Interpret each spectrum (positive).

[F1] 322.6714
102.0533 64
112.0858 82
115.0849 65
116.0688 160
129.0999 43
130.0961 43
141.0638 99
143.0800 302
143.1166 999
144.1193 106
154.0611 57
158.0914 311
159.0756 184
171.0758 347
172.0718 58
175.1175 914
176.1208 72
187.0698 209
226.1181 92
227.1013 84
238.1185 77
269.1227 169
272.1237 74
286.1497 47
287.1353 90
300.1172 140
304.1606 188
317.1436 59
By mass alone: 112.0858 C5H10N3+. Elutes at 2.3 min.

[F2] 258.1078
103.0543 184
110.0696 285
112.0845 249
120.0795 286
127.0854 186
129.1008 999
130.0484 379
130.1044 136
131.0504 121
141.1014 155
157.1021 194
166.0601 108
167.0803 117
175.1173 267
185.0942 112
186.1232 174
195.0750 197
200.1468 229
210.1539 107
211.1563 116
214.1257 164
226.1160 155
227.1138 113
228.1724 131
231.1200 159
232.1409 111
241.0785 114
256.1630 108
Ion C10H16N3O5+, likely [M+H]+ of C10H15N3O5; structure open. Elutes at 2.3 min.

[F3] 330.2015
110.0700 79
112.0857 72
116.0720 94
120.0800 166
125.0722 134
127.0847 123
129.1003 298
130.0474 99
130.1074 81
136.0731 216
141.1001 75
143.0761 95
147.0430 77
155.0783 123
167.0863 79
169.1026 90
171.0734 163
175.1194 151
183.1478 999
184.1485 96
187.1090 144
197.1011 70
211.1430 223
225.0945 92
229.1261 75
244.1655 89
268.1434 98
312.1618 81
Best ion formula, uncertain: C15H28N3O5+. (p = 0.63). Elutes at 2.4 min.
Fragment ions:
244.1655 C11H22N3O3+ (C4H6O2 lost)
211.1430 C11H19N2O2+
183.1478 C10H19N2O+
147.0430 C9H7O2+
120.0800 C8H10N+
112.0857 C5H10N3+
110.0700 C5H8N3+
Possible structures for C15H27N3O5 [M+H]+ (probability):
0.10 Pro-Ile-Thr, CCC(C)C(NC(=O)C1CCCN1)C(=O)NC(C(=O)O)C(C)O
0.90 something else

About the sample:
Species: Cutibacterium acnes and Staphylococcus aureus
Acquired on: maXis
Preparation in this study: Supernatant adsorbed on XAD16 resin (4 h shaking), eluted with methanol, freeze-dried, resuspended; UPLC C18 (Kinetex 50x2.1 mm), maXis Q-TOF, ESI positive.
Material: culture supernatant XAD16 extract
Setting: anaerobic culture
Medium: BHI liquid medium
Treatment: coculture
Strain: KPA171202 and JE2
Method: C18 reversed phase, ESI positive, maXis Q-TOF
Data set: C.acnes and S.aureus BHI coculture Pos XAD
